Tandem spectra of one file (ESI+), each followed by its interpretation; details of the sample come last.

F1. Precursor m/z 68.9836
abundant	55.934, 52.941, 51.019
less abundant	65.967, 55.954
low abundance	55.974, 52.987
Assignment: Likely inorganic or metal-containing ion. Estimated probability 0.65.

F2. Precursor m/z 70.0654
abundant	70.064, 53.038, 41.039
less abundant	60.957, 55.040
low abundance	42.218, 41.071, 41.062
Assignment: The ion is C4H8N+. Estimated probability 0.90.
Fragment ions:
  53.038: C4H5+
  41.039: C3H5+

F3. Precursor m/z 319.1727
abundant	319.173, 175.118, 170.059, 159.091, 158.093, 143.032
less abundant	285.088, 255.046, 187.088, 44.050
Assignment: Low-mass fragments fit 44.050 C2H6N+.

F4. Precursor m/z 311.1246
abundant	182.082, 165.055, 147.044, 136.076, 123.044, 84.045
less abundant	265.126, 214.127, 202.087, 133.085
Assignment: Mass differences fit C5H7NO3 to 182.082. Low-mass fragments fit 123.044 C7H7O2+.

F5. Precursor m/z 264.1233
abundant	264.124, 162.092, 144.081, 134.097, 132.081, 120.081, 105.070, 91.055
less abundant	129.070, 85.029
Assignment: Mass differences fit C5H8O4 to 132.081. Low-mass fragments fit 144.081 C10H10N+, 134.097 C9H12N+, 129.070 C10H9+, 120.081 C8H10N+, 105.070 C8H9+. Often a marker: 120.081 (phenylalanine immonium); isomers are possible.

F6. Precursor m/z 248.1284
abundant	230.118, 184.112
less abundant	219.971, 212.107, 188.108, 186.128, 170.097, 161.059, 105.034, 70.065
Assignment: C14H18NO3+; most likely C14H17NO3 as [M+H]+. No structure assigned. Estimated probability 0.82.
Fragment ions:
  230.118: C14H16NO2+
  212.107: C14H14NO+
  186.128: C13H16N+
  184.112: C13H14N+
  170.097: C12H12N+
  161.059: C10H9O2+
  105.034: C7H5O+
  70.065: C4H8N+

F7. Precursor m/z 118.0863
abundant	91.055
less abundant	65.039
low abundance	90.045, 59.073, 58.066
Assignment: The ion is C5H12NO2+. Much of the strong signal is not assigned to this ion.

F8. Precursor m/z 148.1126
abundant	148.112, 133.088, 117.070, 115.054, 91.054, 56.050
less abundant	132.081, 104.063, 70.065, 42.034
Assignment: The ion is C10H14N+. Estimated probability 1.00.
Candidates, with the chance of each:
  Ephedrine, CNC(C)C(O)c1ccccc1 as [M+H-H2O]+: 30%
  N-methyl-1-phenylprop-1-en-2-amine, CNC(C)=Cc1ccccc1 as [M+H]+: 11%
  N-methyl-1-phenylcyclopropan-1-amine, CNC1(c2ccccc2)CC1 as [M+H]+: 10%
  not listed: 49%
Fragment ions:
  148.112: C10H14N+ precursor
  132.081: C9H10N+
  117.070: C9H9+
  91.054: C7H7+
  70.065: C4H8N+
  56.050: C3H6N+
  42.034: C2H4N+

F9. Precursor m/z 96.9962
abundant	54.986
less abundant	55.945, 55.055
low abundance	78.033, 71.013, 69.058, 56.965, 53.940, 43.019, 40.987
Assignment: Likely inorganic or metal-containing ion. Estimated probability 0.80.

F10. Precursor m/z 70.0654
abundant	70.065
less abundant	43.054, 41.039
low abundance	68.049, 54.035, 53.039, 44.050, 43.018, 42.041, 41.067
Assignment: Tentative composition C4H8N+. May be an in-source fragment. Estimated probability 0.90.
Fragment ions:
  70.065: C4H8N+ precursor
  53.039: C4H5+
  44.050: C2H6N+
  43.054: C3H7+
  41.039: C3H5+

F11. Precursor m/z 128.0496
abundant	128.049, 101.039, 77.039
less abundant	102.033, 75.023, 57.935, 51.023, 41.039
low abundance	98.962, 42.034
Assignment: C9H6N+; most likely C9H5N as [M+H]+. No structure assigned. Estimated probability 0.82.
Candidates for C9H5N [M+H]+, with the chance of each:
  2,4-diethynylpyridine, C#Cc1ccnc(C#C)c1: 7%
  3,4-diethynylpyridine, C#Cc1ccncc1C#C: 3%
  not listed: 90%
Fragment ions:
  128.049: C9H6N+ precursor
  102.033: C7H4N+
  101.039: C8H5+
  51.023: C4H3+

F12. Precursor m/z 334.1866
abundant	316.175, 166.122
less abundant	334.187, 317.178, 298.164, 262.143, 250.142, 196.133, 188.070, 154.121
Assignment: C15H28NO7+; most likely C15H27NO7 as [M+H]+. No structure assigned. Estimated probability 0.89.
Fragment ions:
  334.187: C15H28NO7+ precursor
  316.175: C15H26NO6+
  298.164: C15H24NO5+
  262.143: C15H20NO3+
  196.133: C11H18NO2+
  166.122: C10H16NO+

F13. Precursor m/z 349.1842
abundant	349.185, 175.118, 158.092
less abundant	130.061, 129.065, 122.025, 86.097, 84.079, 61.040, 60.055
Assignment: Low-mass fragments fit 158.092 C6H12N3O2+, 129.065 C5H9N2O2+.

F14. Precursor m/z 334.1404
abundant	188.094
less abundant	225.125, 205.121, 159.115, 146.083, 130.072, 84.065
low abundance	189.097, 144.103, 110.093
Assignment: Ranked ion formulas (unconfirmed): C16H20N3O5+, score 0.15.

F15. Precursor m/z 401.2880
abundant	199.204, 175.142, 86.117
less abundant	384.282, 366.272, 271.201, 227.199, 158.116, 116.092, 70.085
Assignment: No confident match or formula.

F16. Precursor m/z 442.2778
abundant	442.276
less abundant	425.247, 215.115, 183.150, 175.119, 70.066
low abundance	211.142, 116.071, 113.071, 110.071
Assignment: C19H36N7O5+; most likely C19H35N7O5 as [M+H]+. No structure assigned. Class: Polypeptides. Estimated probability 0.93.
Fragment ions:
  442.276: C19H36N7O5+ precursor
  211.142: C9H17N5O+•
  175.119: C6H15N4O2+
  116.071: C5H10NO2+
  113.071: C5H9N2O+
  110.071: C5H8N3+
  70.066: C4H8N+

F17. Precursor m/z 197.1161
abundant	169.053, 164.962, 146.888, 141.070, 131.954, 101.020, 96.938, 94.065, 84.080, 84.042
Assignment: Unassigned.

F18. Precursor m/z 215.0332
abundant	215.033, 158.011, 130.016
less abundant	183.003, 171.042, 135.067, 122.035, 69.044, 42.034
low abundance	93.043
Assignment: [M+H]+ of C7H7ClN4O2; best candidate, uncertain: 8-chlorotheophylline, Cn1c(=O)c2[nH]c(Cl)nc2n(C)c1=O. Class: Imidazopyrimidines. Estimated probability 0.70.
Candidates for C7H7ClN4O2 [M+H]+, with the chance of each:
  8-chlorotheophylline, Cn1c(=O)c2[nH]c(Cl)nc2n(C)c1=O: 70%
  7-chloro-1,3-dimethylpurine-2,6-dione, Cn1c(=O)c2c(ncn2Cl)n(C)c1=O: 8%
  not listed: 22%
Fragment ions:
  215.033: C7H8ClN4O2+ precursor
  171.042: C6H8ClN4+
  158.011: C5H5ClN3O+
  135.067: C6H7N4+
  130.016: C4H5ClN3+
  122.035: C5H4N3O+
  69.044: C3H5N2+
  42.034: C2H4N+

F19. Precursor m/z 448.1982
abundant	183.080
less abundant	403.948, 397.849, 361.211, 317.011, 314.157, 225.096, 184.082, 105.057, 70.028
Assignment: Low-mass fragments fit 70.028 C3H4NO+.

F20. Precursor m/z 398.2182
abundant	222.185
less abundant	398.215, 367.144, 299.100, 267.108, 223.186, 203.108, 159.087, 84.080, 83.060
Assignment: [M+H]+ of C20H31NO7; a weak lead is Tapentadol-beta-d-glucuronide, CCC(c1cccc(OC2OC(C(=O)O)C(O)C(O)C2O)c1)C(C)CN(C)C or something close to it. Estimated probability 0.50.
Candidates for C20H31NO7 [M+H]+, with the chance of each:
  Tapentadol-beta-d-glucuronide, CCC(c1cccc(OC2OC(C(=O)O)C(O)C(O)C2O)c1)C(C)CN(C)C: 40%
  not listed: 60%
Fragment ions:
  398.215: C20H32NO7+ precursor
  222.185: C14H24NO+
  84.080: C5H10N+

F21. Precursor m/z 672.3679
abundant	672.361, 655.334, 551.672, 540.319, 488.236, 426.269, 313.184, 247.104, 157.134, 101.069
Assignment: Low-mass fragments fit 157.134 C8H17N2O+.

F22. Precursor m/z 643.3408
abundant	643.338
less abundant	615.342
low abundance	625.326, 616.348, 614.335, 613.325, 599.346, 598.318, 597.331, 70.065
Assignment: Mass differences fit CH3NO to 598.318. Low-mass fragments fit 70.065 C4H8N+.

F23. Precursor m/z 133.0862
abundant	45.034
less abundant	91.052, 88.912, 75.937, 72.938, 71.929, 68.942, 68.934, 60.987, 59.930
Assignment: C6H13O3+; most likely C6H12O3 as [M+H]+. No structure assigned. Estimated probability 0.77.
Candidates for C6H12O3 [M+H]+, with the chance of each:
  Paraldehyde, CC1OC(C)OC(C)O1: 37%
  not listed: 63%
Fragment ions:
  45.034: C2H5O+

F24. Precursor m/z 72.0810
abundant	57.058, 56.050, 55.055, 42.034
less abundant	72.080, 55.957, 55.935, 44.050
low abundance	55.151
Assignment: C4H10N+; most likely C4H9N as [M+H]+. No structure assigned. Estimated probability 0.97.
Fragment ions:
  72.080: C4H10N+ precursor
  56.050: C3H6N+
  55.055: C4H7+
  44.050: C2H6N+
  42.034: C2H4N+

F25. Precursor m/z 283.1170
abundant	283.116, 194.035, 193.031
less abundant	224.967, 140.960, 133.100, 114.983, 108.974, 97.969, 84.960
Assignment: Unknown.

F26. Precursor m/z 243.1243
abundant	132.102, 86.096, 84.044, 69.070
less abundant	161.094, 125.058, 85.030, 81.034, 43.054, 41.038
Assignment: Ranked ion formulas (unconfirmed): C13H15N4O+, score 0.79. The first would be C13H14N4O as [M+H]+. Under C13H15N4O+: peaks explained: 84.044 C4H6NO+, 81.034 C5H5O+, 69.070 C5H9+, 43.054 C3H7+, 41.038 C3H5+.

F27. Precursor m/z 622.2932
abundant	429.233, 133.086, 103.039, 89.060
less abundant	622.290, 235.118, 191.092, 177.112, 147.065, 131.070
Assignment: C24H48NO17+; most likely C24H44O17 as [M+NH4]+. No structure assigned. Class: Organooxygen compounds. Estimated probability 0.80.
Candidates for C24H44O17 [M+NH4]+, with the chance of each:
  O=C(COCCOCCOCCOCCOCCOCCOCCOCCO)OC1OC(C(=O)O)C(O)C(O)C1O (in silico): 17%
  not listed: 83%
Fragment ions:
  622.290: C24H48NO17+ precursor
  429.233: C18H37O11+
  235.118: C10H19O6+
  191.092: C8H15O5+
  177.112: C8H17O4+
  147.065: C6H11O4+
  133.086: C6H13O3+
  131.070: C6H11O3+
  103.039: C4H7O3+
  89.060: C4H9O2+

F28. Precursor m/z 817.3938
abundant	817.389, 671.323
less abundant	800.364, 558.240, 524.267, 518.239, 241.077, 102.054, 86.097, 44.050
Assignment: Mass differences fit NH3 to 800.364. Low-mass fragments fit 86.097 C5H12N+, 44.050 C2H6N+. Often a marker: 86.097 (leucine or isoleucine immonium); isomers are possible.

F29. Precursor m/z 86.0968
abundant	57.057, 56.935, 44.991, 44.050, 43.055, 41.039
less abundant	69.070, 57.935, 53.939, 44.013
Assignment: Mass differences fit NH3 to 69.070, C3H6 to 44.050, C2H7N to 41.039. Low-mass fragments fit 69.070 C5H9+, 44.050 C2H6N+.

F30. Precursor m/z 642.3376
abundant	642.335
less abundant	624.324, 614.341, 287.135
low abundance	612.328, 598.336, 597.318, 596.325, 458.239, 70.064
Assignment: Mass differences fit H2O to 624.324, CO to 614.341.

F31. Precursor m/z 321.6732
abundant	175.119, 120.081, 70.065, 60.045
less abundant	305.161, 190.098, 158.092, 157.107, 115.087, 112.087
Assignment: Low-mass fragments fit 120.081 C8H10N+, 115.087 C5H11N2O+, 112.087 C5H10N3+, 70.065 C4H8N+. Often a marker: 120.081 (phenylalanine immonium), 70.065 (proline immonium); isomers are possible.

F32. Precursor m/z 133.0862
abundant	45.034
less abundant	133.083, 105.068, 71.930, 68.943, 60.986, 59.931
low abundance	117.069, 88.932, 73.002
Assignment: C6H13O3+; most likely C6H12O3 as [M+H]+. No structure assigned. Estimated probability 0.76.
Candidates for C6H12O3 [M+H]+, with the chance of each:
  Paraldehyde, CC1OC(C)OC(C)O1: 37%
  not listed: 63%
Fragment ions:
  45.034: C2H5O+

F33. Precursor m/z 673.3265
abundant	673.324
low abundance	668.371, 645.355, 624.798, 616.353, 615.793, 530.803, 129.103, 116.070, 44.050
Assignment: Low-mass fragments fit 129.103 C6H13N2O+, 116.070 C5H10NO2+, 44.050 C2H6N+.

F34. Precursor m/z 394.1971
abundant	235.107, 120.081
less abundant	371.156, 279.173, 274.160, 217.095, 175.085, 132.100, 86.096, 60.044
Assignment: Tentative composition C19H28N3O6+. Estimated probability 0.59.
Candidates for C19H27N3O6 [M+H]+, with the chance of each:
  Asp-Phe-Ile, CCC(C)C(NC(=O)C(Cc1ccccc1)NC(=O)C(N)CC(=O)O)C(=O)O: 10%
  Asp-Phe-Leu, CC(C)CC(NC(=O)C(Cc1ccccc1)NC(=O)C(N)CC(=O)O)C(=O)O: 9%
  Phe-Asp-Leu, CC(C)CC(NC(=O)C(CC(=O)O)NC(=O)C(N)Cc1ccccc1)C(=O)O: 5%
  COC(=O)C(NC(=O)C(Cc1ccccc1)NC(=O)C(N)CC(=O)O)C(C)C (in silico): 4%
  not listed: 72%
Fragment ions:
  279.173: C18H21N3+•
  235.107: C12H15N2O3+
  120.081: C8H10N+
  86.096: C5H12N+
  60.044: C2H6NO+

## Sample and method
Organism: Homo sapiens
Acquired on: 6545 Q-TOF LC/MS
Dose: 25 uL injection
Dataset: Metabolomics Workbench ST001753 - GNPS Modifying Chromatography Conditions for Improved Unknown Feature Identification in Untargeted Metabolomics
Tags: GNPS
